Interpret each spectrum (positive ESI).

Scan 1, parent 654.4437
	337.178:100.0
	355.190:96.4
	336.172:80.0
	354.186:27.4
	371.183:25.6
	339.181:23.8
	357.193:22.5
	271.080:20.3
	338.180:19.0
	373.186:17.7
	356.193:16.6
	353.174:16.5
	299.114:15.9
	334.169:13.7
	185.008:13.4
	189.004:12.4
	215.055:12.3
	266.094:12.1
Ranked ion formulas (unconfirmed): C32H64NO12+ (96% of fragment height). Elutes at 10.6 min.

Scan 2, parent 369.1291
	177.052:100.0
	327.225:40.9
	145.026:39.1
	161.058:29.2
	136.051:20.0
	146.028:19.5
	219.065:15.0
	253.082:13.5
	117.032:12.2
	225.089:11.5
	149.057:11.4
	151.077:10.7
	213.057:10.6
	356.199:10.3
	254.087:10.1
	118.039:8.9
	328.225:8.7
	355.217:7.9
Tentative composition C21H21O6+. This scan alone may not settle the call. Much of the strong signal is not assigned to this ion. Elutes at 10.8 min.

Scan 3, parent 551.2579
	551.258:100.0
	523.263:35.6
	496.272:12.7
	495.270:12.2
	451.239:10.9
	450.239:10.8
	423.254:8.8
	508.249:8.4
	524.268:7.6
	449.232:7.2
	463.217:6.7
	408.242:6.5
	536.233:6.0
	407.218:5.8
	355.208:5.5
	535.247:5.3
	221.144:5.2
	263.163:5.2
Mass differences fit CO to 523.263, HNCO to 508.249. Elutes at 10.9 min.

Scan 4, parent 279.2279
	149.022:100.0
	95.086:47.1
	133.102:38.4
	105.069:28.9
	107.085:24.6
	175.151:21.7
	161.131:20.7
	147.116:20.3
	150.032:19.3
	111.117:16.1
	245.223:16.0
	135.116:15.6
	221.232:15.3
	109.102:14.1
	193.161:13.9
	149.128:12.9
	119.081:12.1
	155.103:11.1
Low-mass fragments fit 111.117 C8H15+. Elutes at 11.8 min.

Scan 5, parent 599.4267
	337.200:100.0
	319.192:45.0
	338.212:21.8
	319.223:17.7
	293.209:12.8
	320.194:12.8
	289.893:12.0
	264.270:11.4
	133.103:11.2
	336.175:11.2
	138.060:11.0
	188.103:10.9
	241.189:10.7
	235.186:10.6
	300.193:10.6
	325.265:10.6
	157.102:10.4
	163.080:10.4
No confident match or formula. Elutes at 11.9 min.

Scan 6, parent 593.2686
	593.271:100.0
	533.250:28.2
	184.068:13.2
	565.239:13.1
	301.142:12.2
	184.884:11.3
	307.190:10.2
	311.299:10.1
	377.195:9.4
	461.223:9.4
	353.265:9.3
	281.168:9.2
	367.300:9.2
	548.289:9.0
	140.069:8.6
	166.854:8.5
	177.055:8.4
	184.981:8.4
Tentative composition C32H42NaO9+. This scan alone may not settle the call. Elutes at 12.3 min.

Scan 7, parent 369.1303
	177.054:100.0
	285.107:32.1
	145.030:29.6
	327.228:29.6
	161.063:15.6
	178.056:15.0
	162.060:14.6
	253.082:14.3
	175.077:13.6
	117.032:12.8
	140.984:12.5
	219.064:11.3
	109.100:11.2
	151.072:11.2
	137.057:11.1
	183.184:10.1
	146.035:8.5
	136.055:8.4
[M+H]+ of C21H20O6; a weak lead is curcumin, COc1cc(C=CC(=O)CC(=O)C=Cc2ccc(O)c(OC)c2)ccc1O or something close to it. Confidence 0.68. Elutes at 12.8 min.
Assigned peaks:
109.100: C8H13+
145.030: C9H5O2+
175.077: C11H11O2+ (C10H10O4 lost)
177.054: C10H9O3+ (C11H12O3 lost)
219.064: C12H11O4+ (C9H10O2 lost)
Chance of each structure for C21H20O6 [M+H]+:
curcumin, COc1cc(C=CC(=O)CC(=O)C=Cc2ccc(O)c(OC)c2)ccc1O: 26%
COc1ccc(C=CC(=O)CC(=O)C=Cc2ccc(O)c(OC)c2)c(O)c1: 5%
COc1ccc(C=CC(=O)CC(=O)C=Cc2ccc(O)c(OC)c2)cc1O: 3%
COc1ccc(C=CC(=O)CC(=O)C=Cc2cccc(O)c2OC)cc1O: 3%
none of these: 63%

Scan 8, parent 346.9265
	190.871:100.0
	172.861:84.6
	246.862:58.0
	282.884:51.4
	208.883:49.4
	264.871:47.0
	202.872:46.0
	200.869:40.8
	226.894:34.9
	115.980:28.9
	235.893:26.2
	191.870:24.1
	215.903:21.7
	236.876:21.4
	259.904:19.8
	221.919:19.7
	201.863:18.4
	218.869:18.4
Mass differences fit C6H10O4 to 200.869. Ranked ion formulas (unconfirmed): C9H8BrN4O2S2+ (100% of fragment height). Elutes at 16.7 min.

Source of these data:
Organism: Homo sapiens
MS platform: maXis
Study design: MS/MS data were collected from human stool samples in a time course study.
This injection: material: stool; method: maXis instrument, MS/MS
Data set: Human Stool Study from Human Stool
Tags: Human, Time Course, Stool
